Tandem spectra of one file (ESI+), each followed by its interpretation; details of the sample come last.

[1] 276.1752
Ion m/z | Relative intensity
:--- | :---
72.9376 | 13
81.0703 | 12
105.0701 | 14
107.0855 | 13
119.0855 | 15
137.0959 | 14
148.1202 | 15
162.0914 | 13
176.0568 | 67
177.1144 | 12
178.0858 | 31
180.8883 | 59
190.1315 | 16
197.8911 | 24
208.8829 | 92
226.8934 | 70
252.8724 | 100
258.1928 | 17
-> Low-mass fragments fit 119.0855 C9H11+, 105.0701 C8H9+, 81.0703 C6H9+. RT 3.7 min.

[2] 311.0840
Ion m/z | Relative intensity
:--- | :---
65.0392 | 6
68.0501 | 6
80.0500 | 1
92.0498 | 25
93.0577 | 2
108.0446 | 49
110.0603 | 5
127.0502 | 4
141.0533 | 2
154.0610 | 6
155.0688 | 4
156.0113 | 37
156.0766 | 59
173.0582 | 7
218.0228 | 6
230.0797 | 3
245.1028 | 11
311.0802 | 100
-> [M+H]+ of C12H14N4O4S; probably Sulfadimethoxine, COc1cc(NS(=O)(=O)c2ccc(N)cc2)nc(OC)n1 or a near isomer. Confidence 0.78. RT 3.8 min.
Chance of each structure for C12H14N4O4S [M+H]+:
  37% Sulfadimethoxine, COc1cc(NS(=O)(=O)c2ccc(N)cc2)nc(OC)n1
  11% Sulfadoxine, COc1ncnc(NS(=O)(=O)c2ccc(N)cc2)c1OC
  4% sulphamoprine, COc1cc(OC)nc(NS(=O)(=O)c2ccc(N)cc2)n1
  48% something else
Annotated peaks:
  311.0802 precursor
  245.1028 C12H13N4O2+ loss of H2O2S
  218.0228 C6H8N3O4S+ loss of C6H7N
  173.0582 C9H7N3O+•
  156.0766 C6H10N3O2+ loss of C6H5NO2S
  156.0113 C6H6NO2S+ loss of C6H9N3O2
  154.0610 C6H8N3O2+ loss of C6H7NO2S
  127.0502 C5H7N2O2+ loss of C7H8N2O2S
  110.0603 C6H8NO+
  108.0446 C6H6NO+
  92.0498 C6H6N+
  68.0501 C4H6N+
  65.0392 C5H5+

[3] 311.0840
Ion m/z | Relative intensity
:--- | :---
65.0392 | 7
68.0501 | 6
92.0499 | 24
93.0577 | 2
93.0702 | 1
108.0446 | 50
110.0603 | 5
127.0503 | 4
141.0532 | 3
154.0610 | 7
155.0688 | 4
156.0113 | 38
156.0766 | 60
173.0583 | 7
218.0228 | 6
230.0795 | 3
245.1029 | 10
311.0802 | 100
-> [M+H]+ of C12H14N4O4S; probably Sulfadimethoxine, COc1cc(NS(=O)(=O)c2ccc(N)cc2)nc(OC)n1 or a near isomer. Confidence 0.78. RT 3.8 min.
Chance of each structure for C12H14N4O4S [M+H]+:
  37% Sulfadimethoxine, COc1cc(NS(=O)(=O)c2ccc(N)cc2)nc(OC)n1
  11% Sulfadoxine, COc1ncnc(NS(=O)(=O)c2ccc(N)cc2)c1OC
  4% sulphamoprine, COc1cc(OC)nc(NS(=O)(=O)c2ccc(N)cc2)n1
  48% something else
Annotated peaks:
  311.0802 precursor
  245.1029 C12H13N4O2+ loss of H2O2S
  218.0228 C6H8N3O4S+ loss of C6H7N
  173.0583 C9H7N3O+•
  156.0766 C6H10N3O2+ loss of C6H5NO2S
  156.0113 C6H6NO2S+ loss of C6H9N3O2
  154.0610 C6H8N3O2+ loss of C6H7NO2S
  127.0503 C5H7N2O2+ loss of C7H8N2O2S
  110.0603 C6H8NO+
  108.0446 C6H6NO+
  92.0499 C6H6N+
  68.0501 C4H6N+
  65.0392 C5H5+

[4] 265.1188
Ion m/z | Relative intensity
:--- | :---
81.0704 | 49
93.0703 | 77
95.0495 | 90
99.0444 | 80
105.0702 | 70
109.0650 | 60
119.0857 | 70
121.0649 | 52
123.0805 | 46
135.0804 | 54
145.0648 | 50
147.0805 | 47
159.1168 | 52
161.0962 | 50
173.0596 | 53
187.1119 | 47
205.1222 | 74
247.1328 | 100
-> Composition C13H17N2O4+; not identified further. Class: Carboxylic acids and derivatives. This scan alone may not settle the call. Confidence 0.98. RT 3.8 min.
Annotated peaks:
  173.0596 C11H9O2+ loss of C2H8N2O2
  161.0962 C11H13O+ loss of C2H4N2O3
  159.1168 C12H15+ loss of CH2N2O4
  147.0805 C10H11O+ loss of C3H6N2O3
  145.0648 C10H9O+ loss of C3H8N2O3
  135.0804 C9H11O+ loss of C4H6N2O3
  123.0805 C8H11O+ loss of C5H6N2O3
  121.0649 C8H9O+ loss of C5H8N2O3
  119.0857 C9H11+ loss of C4H6N2O4
  109.0650 C7H9O+ loss of C6H8N2O3
  105.0702 C8H9+ loss of C5H8N2O4
  99.0444 C5H7O2+ loss of C8H10N2O2
  95.0495 C6H7O+ loss of C7H10N2O3
  93.0703 C7H9+ loss of C6H8N2O4
  81.0704 C6H9+ loss of C7H8N2O4

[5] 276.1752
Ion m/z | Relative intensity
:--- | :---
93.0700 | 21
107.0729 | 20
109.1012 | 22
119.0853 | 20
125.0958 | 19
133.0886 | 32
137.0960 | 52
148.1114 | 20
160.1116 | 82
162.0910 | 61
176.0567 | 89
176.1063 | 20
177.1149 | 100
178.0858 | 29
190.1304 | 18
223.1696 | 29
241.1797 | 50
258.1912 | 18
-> Low-mass fragments fit 119.0853 C9H11+, 109.1012 C8H13+, 93.0700 C7H9+. RT 3.7 min.

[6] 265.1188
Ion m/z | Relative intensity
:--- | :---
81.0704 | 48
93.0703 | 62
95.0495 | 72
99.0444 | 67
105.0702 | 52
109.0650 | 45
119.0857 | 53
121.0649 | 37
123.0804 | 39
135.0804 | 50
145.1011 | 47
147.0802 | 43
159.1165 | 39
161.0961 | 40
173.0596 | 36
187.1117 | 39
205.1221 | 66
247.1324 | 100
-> Composition C13H17N2O4+; not identified further. Class: Carboxylic acids and derivatives. This scan alone may not settle the call. Confidence 0.98. RT 3.8 min.
Annotated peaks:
  173.0596 C11H9O2+ loss of C2H8N2O2
  161.0961 C11H13O+ loss of C2H4N2O3
  159.1165 C12H15+ loss of CH2N2O4
  147.0802 C10H11O+ loss of C3H6N2O3
  145.1011 C11H13+ loss of C2H4N2O4
  135.0804 C9H11O+ loss of C4H6N2O3
  123.0804 C8H11O+ loss of C5H6N2O3
  121.0649 C8H9O+ loss of C5H8N2O3
  119.0857 C9H11+ loss of C4H6N2O4
  109.0650 C7H9O+ loss of C6H8N2O3
  105.0702 C8H9+ loss of C5H8N2O4
  99.0444 C5H7O2+ loss of C8H10N2O2
  95.0495 C6H7O+ loss of C7H10N2O3
  93.0703 C7H9+ loss of C6H8N2O4
  81.0704 C6H9+ loss of C7H8N2O4

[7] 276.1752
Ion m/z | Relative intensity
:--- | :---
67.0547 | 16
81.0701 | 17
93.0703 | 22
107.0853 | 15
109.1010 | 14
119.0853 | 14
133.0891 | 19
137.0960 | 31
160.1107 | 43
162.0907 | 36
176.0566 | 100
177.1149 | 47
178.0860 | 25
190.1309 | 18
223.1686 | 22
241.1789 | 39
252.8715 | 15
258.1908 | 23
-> Best ion formula, uncertain: C20H22N+. This spectrum alone may not be enough to confirm it. RT 3.7 min.

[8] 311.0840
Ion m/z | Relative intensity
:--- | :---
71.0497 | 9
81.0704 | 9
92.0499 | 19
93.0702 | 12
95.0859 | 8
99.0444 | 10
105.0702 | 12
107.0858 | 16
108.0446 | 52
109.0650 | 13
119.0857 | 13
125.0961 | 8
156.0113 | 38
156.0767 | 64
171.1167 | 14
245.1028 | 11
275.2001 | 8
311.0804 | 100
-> [M+H]+ of C12H14N4O4S; probably Sulfadimethoxine, COc1cc(NS(=O)(=O)c2ccc(N)cc2)nc(OC)n1 or a near isomer. Confidence 0.74. RT 3.7 min.
Chance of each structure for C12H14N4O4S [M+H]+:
  35% Sulfadimethoxine, COc1cc(NS(=O)(=O)c2ccc(N)cc2)nc(OC)n1
  11% Sulfadoxine, COc1ncnc(NS(=O)(=O)c2ccc(N)cc2)c1OC
  4% sulphamoprine, COc1cc(OC)nc(NS(=O)(=O)c2ccc(N)cc2)n1
  50% something else
Annotated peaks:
  311.0804 precursor
  245.1028 C12H13N4O2+ loss of H2O2S
  156.0767 C6H10N3O2+ loss of C6H5NO2S
  156.0113 C6H6NO2S+ loss of C6H9N3O2
  125.0961 C8H13O+ loss of C4H2N4O3S
  119.0857 C9H11+ loss of C3H4N4O4S
  109.0650 C7H9O+
  108.0446 C6H6NO+
  107.0858 C8H11+
  105.0702 C8H9+
  99.0444 C5H7O2+
  95.0859 C7H11+
  93.0702 C7H9+
  92.0499 C6H6N+
  81.0704 C6H9+
  71.0497 C4H7O+

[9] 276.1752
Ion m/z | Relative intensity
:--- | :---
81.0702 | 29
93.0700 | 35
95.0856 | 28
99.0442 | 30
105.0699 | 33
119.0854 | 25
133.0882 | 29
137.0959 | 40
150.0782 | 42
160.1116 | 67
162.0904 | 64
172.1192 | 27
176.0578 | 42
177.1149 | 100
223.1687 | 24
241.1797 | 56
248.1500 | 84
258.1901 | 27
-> Best ion formula, uncertain: C20H22N+. This spectrum alone may not be enough to confirm it. RT 3.8 min.

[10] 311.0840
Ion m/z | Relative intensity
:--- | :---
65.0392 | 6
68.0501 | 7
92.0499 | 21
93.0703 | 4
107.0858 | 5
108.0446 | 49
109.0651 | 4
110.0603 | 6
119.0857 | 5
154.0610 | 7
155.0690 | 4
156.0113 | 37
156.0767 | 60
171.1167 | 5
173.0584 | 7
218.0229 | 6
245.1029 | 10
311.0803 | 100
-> [M+H]+ of C12H14N4O4S; probably Sulfadimethoxine, COc1cc(NS(=O)(=O)c2ccc(N)cc2)nc(OC)n1 or a near isomer. Confidence 0.78. RT 3.7 min.
Chance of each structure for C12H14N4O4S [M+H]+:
  37% Sulfadimethoxine, COc1cc(NS(=O)(=O)c2ccc(N)cc2)nc(OC)n1
  11% Sulfadoxine, COc1ncnc(NS(=O)(=O)c2ccc(N)cc2)c1OC
  4% sulphamoprine, COc1cc(OC)nc(NS(=O)(=O)c2ccc(N)cc2)n1
  48% something else
Annotated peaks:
  311.0803 precursor
  245.1029 C12H13N4O2+ loss of H2O2S
  218.0229 C6H8N3O4S+ loss of C6H7N
  173.0584 C9H7N3O+•
  156.0767 C6H10N3O2+ loss of C6H5NO2S
  156.0113 C6H6NO2S+ loss of C6H9N3O2
  154.0610 C6H8N3O2+ loss of C6H7NO2S
  119.0857 C9H11+ loss of C3H4N4O4S
  110.0603 C6H8NO+
  109.0651 C7H9O+
  108.0446 C6H6NO+
  107.0858 C8H11+
  93.0703 C7H9+
  92.0499 C6H6N+
  68.0501 C4H6N+
  65.0392 C5H5+

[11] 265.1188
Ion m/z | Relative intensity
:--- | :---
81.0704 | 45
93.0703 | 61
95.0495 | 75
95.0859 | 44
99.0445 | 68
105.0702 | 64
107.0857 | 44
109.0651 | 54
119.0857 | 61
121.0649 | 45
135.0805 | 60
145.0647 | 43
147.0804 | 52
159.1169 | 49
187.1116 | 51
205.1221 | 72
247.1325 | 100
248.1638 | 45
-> Composition C13H17N2O4+; not identified further. Class: Carboxylic acids and derivatives. This scan alone may not settle the call. Confidence 0.98. RT 3.7 min.
Annotated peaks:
  159.1169 C12H15+ loss of CH2N2O4
  147.0804 C10H11O+ loss of C3H6N2O3
  145.0647 C10H9O+ loss of C3H8N2O3
  135.0805 C9H11O+ loss of C4H6N2O3
  121.0649 C8H9O+ loss of C5H8N2O3
  119.0857 C9H11+ loss of C4H6N2O4
  109.0651 C7H9O+ loss of C6H8N2O3
  107.0857 C8H11+ loss of C5H6N2O4
  105.0702 C8H9+ loss of C5H8N2O4
  99.0445 C5H7O2+ loss of C8H10N2O2
  95.0859 C7H11+ loss of C6H6N2O4
  95.0495 C6H7O+ loss of C7H10N2O3
  93.0703 C7H9+ loss of C6H8N2O4
  81.0704 C6H9+ loss of C7H8N2O4

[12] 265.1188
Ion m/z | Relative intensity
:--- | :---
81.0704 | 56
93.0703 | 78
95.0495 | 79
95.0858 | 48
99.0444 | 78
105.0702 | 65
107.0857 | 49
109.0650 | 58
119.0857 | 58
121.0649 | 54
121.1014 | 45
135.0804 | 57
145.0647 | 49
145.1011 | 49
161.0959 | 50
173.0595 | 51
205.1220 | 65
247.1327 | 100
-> Composition C13H17N2O4+; not identified further. Class: Carboxylic acids and derivatives. This scan alone may not settle the call. Confidence 0.98. RT 3.8 min.
Annotated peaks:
  173.0595 C11H9O2+ loss of C2H8N2O2
  161.0959 C11H13O+ loss of C2H4N2O3
  145.1011 C11H13+ loss of C2H4N2O4
  145.0647 C10H9O+ loss of C3H8N2O3
  135.0804 C9H11O+ loss of C4H6N2O3
  121.0649 C8H9O+ loss of C5H8N2O3
  119.0857 C9H11+ loss of C4H6N2O4
  109.0650 C7H9O+ loss of C6H8N2O3
  107.0857 C8H11+ loss of C5H6N2O4
  105.0702 C8H9+ loss of C5H8N2O4
  99.0444 C5H7O2+ loss of C8H10N2O2
  95.0858 C7H11+ loss of C6H6N2O4
  95.0495 C6H7O+ loss of C7H10N2O3
  93.0703 C7H9+ loss of C6H8N2O4
  81.0704 C6H9+ loss of C7H8N2O4

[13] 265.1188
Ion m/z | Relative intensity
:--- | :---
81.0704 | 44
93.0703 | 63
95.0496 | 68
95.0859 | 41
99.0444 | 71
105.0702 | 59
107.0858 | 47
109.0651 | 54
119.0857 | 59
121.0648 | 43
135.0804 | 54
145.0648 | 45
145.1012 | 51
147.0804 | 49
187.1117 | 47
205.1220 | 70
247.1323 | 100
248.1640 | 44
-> Composition C13H17N2O4+; not identified further. Class: Carboxylic acids and derivatives. This scan alone may not settle the call. Confidence 0.98. RT 3.7 min.
Annotated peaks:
  147.0804 C10H11O+ loss of C3H6N2O3
  145.1012 C11H13+ loss of C2H4N2O4
  145.0648 C10H9O+ loss of C3H8N2O3
  135.0804 C9H11O+ loss of C4H6N2O3
  121.0648 C8H9O+ loss of C5H8N2O3
  119.0857 C9H11+ loss of C4H6N2O4
  109.0651 C7H9O+ loss of C6H8N2O3
  107.0858 C8H11+ loss of C5H6N2O4
  105.0702 C8H9+ loss of C5H8N2O4
  99.0444 C5H7O2+ loss of C8H10N2O2
  95.0859 C7H11+ loss of C6H6N2O4
  95.0496 C6H7O+ loss of C7H10N2O3
  93.0703 C7H9+ loss of C6H8N2O4
  81.0704 C6H9+ loss of C7H8N2O4

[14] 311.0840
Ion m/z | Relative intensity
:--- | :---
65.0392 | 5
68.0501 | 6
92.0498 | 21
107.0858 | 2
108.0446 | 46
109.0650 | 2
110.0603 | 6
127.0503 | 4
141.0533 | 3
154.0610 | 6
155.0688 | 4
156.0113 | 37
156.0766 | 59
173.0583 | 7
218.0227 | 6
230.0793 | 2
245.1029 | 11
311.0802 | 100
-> [M+H]+ of C12H14N4O4S; probably Sulfadimethoxine, COc1cc(NS(=O)(=O)c2ccc(N)cc2)nc(OC)n1 or a near isomer. Confidence 0.78. RT 3.7 min.
Chance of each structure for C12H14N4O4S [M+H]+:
  37% Sulfadimethoxine, COc1cc(NS(=O)(=O)c2ccc(N)cc2)nc(OC)n1
  11% Sulfadoxine, COc1ncnc(NS(=O)(=O)c2ccc(N)cc2)c1OC
  4% sulphamoprine, COc1cc(OC)nc(NS(=O)(=O)c2ccc(N)cc2)n1
  48% something else
Annotated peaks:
  311.0802 precursor
  245.1029 C12H13N4O2+ loss of H2O2S
  218.0227 C6H8N3O4S+ loss of C6H7N
  173.0583 C9H7N3O+•
  156.0766 C6H10N3O2+ loss of C6H5NO2S
  156.0113 C6H6NO2S+ loss of C6H9N3O2
  154.0610 C6H8N3O2+ loss of C6H7NO2S
  127.0503 C5H7N2O2+ loss of C7H8N2O2S
  110.0603 C6H8NO+
  108.0446 C6H6NO+
  92.0498 C6H6N+
  68.0501 C4H6N+
  65.0392 C5H5+

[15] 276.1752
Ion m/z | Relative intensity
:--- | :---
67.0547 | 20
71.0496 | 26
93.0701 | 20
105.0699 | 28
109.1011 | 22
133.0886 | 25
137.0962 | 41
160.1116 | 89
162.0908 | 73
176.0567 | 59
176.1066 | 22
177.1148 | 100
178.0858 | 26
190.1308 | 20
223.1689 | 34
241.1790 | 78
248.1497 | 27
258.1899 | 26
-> Best ion formula, uncertain: C20H22N+. This spectrum alone may not be enough to confirm it. RT 3.8 min.

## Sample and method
Source given for the study: chemicals
Instrument: Q Exactive Plus
Sample: material: hydroxybupropion; time: 40320 min; dose: 0.0005 uM; setting: Metal surface
Data set: Swabbing Project Massive Documents data
Keywords: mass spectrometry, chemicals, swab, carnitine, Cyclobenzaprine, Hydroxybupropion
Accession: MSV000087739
